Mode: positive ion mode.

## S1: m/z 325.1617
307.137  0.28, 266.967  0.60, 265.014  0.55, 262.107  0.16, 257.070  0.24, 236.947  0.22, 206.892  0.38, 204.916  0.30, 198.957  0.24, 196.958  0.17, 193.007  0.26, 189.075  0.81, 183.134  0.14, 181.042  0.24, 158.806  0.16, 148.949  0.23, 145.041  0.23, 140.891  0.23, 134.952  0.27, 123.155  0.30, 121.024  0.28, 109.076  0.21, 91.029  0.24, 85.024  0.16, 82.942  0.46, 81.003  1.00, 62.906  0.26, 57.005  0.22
No confident formula. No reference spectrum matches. tR 7.3 min.

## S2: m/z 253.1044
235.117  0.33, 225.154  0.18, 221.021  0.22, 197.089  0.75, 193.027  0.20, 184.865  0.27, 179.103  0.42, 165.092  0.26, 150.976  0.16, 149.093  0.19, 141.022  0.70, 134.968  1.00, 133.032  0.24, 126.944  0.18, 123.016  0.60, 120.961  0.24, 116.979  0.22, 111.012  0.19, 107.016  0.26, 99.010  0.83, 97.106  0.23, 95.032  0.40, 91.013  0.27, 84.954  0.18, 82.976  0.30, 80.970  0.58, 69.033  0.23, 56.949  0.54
Precursor loses C2H2O3 to 179.103. No confident formula. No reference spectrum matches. tR 7.6 min.

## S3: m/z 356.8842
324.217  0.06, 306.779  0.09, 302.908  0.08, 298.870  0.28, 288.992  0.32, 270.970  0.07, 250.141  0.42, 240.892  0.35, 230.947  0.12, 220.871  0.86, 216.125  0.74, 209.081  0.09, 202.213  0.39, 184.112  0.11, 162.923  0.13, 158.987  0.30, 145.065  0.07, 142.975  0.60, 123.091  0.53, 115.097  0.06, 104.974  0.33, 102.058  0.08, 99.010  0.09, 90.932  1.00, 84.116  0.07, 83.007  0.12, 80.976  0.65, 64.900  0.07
No confident formula. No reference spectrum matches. tR 7.6 min.

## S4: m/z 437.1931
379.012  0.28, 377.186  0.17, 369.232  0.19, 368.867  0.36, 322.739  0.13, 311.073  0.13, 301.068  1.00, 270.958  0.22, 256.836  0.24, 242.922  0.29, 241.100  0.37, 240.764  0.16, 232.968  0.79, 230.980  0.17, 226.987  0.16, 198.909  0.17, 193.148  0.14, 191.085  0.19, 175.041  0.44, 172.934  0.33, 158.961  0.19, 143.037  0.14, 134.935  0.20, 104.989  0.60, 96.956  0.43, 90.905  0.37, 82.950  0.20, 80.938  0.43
Ion formula probably C24H30NaO6+. tR 7.6 min.

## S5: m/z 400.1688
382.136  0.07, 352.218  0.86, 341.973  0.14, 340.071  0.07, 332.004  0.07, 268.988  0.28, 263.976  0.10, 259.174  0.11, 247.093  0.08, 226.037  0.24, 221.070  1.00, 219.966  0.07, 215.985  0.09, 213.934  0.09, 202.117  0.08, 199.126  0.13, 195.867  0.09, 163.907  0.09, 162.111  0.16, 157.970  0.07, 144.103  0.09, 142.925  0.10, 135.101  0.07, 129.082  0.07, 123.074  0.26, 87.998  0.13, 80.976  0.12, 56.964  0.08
Ion formula probably C21H26N3O3S+. tR 7.4 min.

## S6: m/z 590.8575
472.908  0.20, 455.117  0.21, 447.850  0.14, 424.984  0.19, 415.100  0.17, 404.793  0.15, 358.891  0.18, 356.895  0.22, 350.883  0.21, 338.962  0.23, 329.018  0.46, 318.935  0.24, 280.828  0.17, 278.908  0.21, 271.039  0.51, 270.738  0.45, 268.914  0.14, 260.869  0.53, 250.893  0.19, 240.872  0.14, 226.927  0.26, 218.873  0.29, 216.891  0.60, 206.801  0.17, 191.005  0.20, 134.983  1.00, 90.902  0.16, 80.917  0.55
Reads as inorganic or metal-containing ion. tR 7.7 min.

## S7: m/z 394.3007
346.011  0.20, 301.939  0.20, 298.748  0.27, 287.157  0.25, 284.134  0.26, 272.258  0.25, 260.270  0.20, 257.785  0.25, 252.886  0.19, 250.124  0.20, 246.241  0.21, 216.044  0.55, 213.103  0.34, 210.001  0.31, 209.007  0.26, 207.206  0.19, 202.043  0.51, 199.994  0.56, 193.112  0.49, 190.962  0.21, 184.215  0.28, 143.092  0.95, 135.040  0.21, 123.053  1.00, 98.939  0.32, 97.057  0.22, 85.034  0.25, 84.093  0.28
No confident formula. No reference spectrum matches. tR 7.6 min.

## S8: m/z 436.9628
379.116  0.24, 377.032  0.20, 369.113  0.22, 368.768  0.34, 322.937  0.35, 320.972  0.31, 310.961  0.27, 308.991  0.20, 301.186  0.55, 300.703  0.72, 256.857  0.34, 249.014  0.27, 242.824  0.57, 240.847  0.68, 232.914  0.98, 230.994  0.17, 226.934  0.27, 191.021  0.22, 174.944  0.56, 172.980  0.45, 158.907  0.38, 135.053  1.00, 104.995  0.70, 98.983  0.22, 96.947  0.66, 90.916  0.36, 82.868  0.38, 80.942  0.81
Reads as inorganic or metal-containing ion. tR 7.6 min.

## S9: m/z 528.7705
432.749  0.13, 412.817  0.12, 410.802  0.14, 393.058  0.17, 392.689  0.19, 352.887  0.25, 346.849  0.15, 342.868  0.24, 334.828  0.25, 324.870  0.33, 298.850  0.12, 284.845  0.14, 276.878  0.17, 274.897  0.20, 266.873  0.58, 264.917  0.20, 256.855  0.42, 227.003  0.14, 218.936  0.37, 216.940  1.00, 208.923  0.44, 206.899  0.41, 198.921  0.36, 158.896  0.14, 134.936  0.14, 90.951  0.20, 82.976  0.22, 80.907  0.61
Reads as inorganic or metal-containing ion. tR 7.3 min.

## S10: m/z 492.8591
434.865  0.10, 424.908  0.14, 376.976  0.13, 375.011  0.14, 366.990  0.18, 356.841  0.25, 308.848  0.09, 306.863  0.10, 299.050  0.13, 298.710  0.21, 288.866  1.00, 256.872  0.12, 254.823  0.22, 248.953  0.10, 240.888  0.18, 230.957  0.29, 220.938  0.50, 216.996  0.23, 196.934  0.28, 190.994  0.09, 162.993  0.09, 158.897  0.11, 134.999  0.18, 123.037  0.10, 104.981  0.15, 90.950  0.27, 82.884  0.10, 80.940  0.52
Reads as inorganic or metal-containing ion. tR 7.6 min.

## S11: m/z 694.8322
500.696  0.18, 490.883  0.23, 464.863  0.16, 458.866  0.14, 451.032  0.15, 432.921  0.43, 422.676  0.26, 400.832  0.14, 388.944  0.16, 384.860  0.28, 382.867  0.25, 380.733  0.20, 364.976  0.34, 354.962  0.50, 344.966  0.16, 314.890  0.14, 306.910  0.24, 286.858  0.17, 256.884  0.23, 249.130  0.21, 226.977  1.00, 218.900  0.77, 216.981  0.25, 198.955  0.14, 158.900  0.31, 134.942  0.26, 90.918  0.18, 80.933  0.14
Reads as inorganic or metal-containing ion. tR 7.6 min.

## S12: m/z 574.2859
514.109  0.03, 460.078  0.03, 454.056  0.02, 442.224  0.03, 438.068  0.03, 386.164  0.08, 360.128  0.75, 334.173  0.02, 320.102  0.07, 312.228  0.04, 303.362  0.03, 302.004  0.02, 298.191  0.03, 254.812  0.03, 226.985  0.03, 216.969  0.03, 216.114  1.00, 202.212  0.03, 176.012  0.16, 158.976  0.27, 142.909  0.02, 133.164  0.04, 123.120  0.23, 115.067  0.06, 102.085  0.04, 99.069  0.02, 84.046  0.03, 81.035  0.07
Ion formula probably C27H44NO12+. tR 7.7 min.
Peaks:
m/z 158.976 CH3O9+
m/z 216.114 C14H16O2+•
m/z 360.128 C15H22NO9+
m/z 386.164 C14H28NO11+

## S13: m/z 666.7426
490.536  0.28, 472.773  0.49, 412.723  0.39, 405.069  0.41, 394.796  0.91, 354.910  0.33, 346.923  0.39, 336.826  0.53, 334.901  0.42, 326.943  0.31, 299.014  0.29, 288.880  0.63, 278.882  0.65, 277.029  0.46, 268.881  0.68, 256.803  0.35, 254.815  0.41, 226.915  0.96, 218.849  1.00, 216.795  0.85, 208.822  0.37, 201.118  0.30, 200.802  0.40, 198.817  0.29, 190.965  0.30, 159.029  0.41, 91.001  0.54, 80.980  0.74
Reads as inorganic or metal-containing ion. tR 7.6 min.

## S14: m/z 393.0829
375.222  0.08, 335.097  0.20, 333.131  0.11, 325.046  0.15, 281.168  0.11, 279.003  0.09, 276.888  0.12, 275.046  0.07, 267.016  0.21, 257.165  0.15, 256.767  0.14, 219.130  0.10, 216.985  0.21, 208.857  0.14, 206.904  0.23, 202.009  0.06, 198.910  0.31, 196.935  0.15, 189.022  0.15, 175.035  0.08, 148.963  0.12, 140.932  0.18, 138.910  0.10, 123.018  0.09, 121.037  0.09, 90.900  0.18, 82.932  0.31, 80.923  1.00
No confident formula. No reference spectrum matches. tR 7.6 min.

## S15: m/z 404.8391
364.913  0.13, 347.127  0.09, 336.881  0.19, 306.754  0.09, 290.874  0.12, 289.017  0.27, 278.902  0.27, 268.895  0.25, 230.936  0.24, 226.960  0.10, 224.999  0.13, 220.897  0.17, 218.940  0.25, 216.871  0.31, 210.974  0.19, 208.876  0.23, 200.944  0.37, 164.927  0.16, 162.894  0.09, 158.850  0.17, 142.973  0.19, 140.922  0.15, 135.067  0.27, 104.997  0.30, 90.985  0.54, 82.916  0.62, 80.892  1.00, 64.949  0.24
Reads as inorganic or metal-containing ion. tR 7.3 min.

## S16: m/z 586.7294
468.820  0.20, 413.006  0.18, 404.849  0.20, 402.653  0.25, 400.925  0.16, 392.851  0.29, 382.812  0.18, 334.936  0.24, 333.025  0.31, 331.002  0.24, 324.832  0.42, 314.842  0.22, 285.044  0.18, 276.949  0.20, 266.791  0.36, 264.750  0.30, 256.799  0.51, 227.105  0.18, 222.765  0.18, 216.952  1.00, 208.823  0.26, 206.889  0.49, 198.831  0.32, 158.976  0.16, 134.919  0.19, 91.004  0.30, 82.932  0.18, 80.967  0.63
Reads as inorganic or metal-containing ion. tR 7.7 min.

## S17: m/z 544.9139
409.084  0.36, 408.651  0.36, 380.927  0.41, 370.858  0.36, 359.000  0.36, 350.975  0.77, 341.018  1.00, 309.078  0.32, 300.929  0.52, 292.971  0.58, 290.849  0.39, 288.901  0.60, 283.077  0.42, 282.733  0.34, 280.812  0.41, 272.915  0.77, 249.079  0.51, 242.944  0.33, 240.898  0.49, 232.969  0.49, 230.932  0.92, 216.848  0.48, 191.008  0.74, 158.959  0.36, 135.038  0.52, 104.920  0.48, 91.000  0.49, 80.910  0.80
Reads as inorganic or metal-containing ion. tR 7.6 min.

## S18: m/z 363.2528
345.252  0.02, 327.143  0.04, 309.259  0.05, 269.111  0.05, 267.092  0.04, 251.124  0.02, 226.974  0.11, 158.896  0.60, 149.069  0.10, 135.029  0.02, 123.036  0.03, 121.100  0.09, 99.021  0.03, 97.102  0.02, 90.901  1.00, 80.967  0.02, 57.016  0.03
Ion formula probably C22H35O4+. Some main peaks are unassigned, so the spectrum may be mixed. tR 7.3 min.

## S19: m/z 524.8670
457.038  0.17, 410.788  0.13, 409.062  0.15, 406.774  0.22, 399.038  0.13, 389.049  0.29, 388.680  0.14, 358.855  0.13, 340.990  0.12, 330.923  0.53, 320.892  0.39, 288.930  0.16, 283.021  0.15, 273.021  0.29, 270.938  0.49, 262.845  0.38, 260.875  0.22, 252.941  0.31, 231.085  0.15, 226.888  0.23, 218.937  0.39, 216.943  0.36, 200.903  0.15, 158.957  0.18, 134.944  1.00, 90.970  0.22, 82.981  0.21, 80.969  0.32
Reads as inorganic or metal-containing ion. tR 7.4 min.

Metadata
Organism: Homo sapiens
Acquired on: Orbitrap Eclipse
Method: MS/MS in quadrupole linear ion trap
Material: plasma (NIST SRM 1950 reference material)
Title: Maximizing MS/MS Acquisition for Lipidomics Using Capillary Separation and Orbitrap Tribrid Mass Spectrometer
Tags: lipidomics, nanoLC, tribrid instrument
Repository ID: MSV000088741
